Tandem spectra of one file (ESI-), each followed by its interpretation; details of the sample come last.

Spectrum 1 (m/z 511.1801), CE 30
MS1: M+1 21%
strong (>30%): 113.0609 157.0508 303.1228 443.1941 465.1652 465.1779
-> Best ion formula, uncertain: C22H32NaO12-. Another ion of the same compound would help confirm this. RT = 204 s

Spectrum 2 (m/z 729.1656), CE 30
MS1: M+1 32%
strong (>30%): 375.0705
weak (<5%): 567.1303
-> Ion formula C32H34NaO18-; adduct and structure open. Another ion of the same compound would help confirm this. RT = 205 s

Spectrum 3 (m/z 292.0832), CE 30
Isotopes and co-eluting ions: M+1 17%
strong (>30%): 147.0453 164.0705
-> Fragment formulas: 164.0705 C9H10NO2-, 147.0453 C9H7O2-. Likely formula C14H15NO6 ([M-H]-, ion C14H14NO6-). RT = 205 s

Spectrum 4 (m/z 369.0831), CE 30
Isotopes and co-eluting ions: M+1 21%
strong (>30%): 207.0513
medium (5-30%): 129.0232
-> Likely formula C16H18O10 ([M-H]-, ion C16H17O10-). RT = 206 s.
Candidates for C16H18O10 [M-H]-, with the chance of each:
O=C(C=Cc1ccc(O)c(O)c1)OC1CC(O)(C(=O)O)C(O)C(O)C1O, p=12%
O=C(C=Cc1ccc(O)c(O)c1)OC1C(O)C(O)CC(O)(C(=O)O)C1O (in silico), p=6%
not listed, p=82%

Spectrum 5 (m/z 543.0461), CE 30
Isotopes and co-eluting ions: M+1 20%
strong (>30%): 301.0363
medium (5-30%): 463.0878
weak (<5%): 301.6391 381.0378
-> Losses from the precursor: SO3 to 463.0878. Peaks explained: 463.0878 C21H19O12-, 301.0363 C15H9O7-. Likely formula C21H20O15S ([M-H]-, ion C21H19O15S-). Class: Flavonoids. RT = 206 s

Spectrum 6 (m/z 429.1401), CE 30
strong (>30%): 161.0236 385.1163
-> Best ion formula, uncertain: C19H25O11-. RT = 207 s

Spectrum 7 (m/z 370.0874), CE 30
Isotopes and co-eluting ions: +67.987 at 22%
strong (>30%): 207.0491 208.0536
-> Ion formula C16H17O10-; adduct and structure open. The selected precursor is its M+1 isotope peak. RT = 207 s

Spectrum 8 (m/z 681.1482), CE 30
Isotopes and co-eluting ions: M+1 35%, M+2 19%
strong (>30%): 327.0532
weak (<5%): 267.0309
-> Best ion formula, uncertain: C33H29O16-. This scan alone may not settle the call. RT = 210 s

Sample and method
Organism: Ipomoea batatas
Mass spectrometer: Shimadzu LCMS-9030
Material: leaves
Strain: Blesbok
Extract: 80% methanol
Method: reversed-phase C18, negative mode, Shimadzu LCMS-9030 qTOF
Sample: sample source: leaves Biological Replication
Data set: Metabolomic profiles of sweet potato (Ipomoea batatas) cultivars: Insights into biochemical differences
